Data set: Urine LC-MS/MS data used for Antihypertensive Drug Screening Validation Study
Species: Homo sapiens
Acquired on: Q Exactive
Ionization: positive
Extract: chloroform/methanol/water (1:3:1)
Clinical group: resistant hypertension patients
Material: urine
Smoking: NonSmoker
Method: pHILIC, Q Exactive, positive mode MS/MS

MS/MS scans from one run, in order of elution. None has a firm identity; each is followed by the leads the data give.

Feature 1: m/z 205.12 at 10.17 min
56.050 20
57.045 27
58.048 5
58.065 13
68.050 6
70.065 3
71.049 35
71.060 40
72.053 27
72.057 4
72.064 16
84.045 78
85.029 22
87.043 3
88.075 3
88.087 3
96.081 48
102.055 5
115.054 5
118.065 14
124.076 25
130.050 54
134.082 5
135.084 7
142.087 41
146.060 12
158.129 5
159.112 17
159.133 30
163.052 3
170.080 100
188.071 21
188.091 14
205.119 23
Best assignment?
Fragments with one fitting formula: 142.087 C7H12NO2+, 134.082 C5H12NO3+, 96.081 C6H10N+, 85.029 C4H5O2+, 84.045 C4H6NO+, 71.060 C3H7N2+, 71.049 C4H7O+, 68.050 C4H6N+, 58.065 C3H8N+, 57.045 C2H5N2+, 56.050 C3H6N+. Possible markers: 84.045 (glutamate or glutamine fragment).

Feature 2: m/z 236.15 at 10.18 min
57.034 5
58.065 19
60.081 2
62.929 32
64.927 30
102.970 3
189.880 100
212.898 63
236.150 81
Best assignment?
Likely inorganic or metal-containing ion.

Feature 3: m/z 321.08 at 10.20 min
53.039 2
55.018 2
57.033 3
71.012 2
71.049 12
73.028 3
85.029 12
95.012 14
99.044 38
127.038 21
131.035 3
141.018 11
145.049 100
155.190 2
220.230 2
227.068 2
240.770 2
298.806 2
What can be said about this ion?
Fragments with one fitting formula: 99.044 C5H7O2+, 95.012 C5H3O2+, 85.029 C4H5O2+, 71.049 C4H7O+.

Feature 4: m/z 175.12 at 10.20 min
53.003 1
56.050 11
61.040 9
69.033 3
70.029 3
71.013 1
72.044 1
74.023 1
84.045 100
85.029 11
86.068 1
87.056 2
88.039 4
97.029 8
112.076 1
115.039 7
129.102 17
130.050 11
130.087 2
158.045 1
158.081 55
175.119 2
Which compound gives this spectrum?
Fragments with one fitting formula: 84.045 C4H6NO+, 56.050 C3H6N+. Possible markers: 84.045 (glutamate or glutamine fragment).

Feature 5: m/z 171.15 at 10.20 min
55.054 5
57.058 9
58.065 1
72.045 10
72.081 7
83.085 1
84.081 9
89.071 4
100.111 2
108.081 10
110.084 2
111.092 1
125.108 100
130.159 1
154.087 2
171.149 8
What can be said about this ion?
Fragments with one fitting formula: 125.108 C7H13N2+, 84.081 C5H10N+, 72.081 C4H10N+, 72.045 C3H6NO+.

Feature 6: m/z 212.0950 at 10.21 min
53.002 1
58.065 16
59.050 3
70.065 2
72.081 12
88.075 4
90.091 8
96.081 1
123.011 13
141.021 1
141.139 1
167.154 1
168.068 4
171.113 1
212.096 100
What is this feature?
Fragments with one fitting formula: 90.091 C4H12NO+, 88.075 C4H10NO+, 72.081 C4H10N+, 70.065 C4H8N+, 59.050 C3H7O+, 58.065 C3H8N+.

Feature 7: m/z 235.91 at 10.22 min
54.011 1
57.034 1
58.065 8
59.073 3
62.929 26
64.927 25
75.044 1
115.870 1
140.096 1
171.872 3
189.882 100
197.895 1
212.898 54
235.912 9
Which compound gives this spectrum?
Likely inorganic or metal-containing ion.

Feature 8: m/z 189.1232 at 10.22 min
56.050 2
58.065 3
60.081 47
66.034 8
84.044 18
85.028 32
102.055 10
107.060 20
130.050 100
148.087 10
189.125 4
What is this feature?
Fragments with one fitting formula: 130.050 C5H8NO3+, 102.055 C4H8NO2+, 85.028 C4H5O2+, 84.044 C4H6NO+, 60.081 C3H10N+. Possible markers: 85.028 (the acylcarnitine marker), 84.044 (glutamate or glutamine fragment).

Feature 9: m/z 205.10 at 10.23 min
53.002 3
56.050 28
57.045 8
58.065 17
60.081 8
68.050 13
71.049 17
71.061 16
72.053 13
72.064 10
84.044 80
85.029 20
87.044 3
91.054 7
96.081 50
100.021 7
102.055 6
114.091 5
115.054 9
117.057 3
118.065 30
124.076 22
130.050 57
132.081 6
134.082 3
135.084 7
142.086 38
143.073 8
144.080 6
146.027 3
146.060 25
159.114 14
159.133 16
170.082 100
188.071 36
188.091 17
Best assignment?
Fragments with one fitting formula: 142.086 C7H12NO2+, 115.054 C9H7+, 114.091 C6H12NO+, 102.055 C4H8NO2+, 96.081 C6H10N+, 91.054 C7H7+, 85.029 C4H5O2+, 84.044 C4H6NO+, 71.061 C3H7N2+, 71.049 C4H7O+, 68.050 C4H6N+, 60.081 C3H10N+, 58.065 C3H8N+, 57.045 C2H5N2+, 56.050 C3H6N+. Possible markers: 85.029 (the acylcarnitine marker), 84.044 (glutamate or glutamine fragment).

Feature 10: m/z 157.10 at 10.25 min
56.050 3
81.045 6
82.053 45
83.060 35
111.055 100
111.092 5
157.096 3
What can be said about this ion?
No annotation.

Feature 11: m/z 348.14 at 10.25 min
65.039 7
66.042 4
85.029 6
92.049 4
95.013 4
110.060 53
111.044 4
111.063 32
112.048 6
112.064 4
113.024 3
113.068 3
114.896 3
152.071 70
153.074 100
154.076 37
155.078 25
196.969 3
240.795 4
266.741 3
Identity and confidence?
Fragments with one fitting formula: 152.071 C8H10NO2+, 110.060 C6H8NO+, 85.029 C4H5O2+, 65.039 C5H5+.

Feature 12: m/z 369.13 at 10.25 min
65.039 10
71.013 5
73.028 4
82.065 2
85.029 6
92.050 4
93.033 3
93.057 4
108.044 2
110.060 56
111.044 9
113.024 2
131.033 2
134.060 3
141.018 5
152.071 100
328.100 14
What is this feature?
Fragments with one fitting formula: 111.044 C6H7O2+, 110.060 C6H8NO+, 85.029 C4H5O2+, 71.013 C3H3O2+, 65.039 C5H5+.

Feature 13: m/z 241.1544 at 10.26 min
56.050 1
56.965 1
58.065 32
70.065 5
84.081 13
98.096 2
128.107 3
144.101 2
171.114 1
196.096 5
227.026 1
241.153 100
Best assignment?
Fragments with one fitting formula: 128.107 C7H14NO+, 98.096 C6H12N+, 84.081 C5H10N+, 70.065 C4H8N+, 58.065 C3H8N+. Possible markers: 84.081 (lysine or pipecolate immonium), 70.065 (proline immonium).

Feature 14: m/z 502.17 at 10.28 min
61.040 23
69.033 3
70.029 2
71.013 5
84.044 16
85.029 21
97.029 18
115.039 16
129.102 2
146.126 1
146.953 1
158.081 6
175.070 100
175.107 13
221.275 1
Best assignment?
Fragments with one fitting formula: 158.081 C7H12NO3+, 115.039 C5H7O3+, 97.029 C5H5O2+, 85.029 C4H5O2+, 84.044 C4H6NO+, 71.013 C3H3O2+. Possible markers: 84.044 (glutamate or glutamine fragment).

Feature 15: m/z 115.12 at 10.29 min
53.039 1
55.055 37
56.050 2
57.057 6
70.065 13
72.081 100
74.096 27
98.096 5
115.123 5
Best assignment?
No annotation.
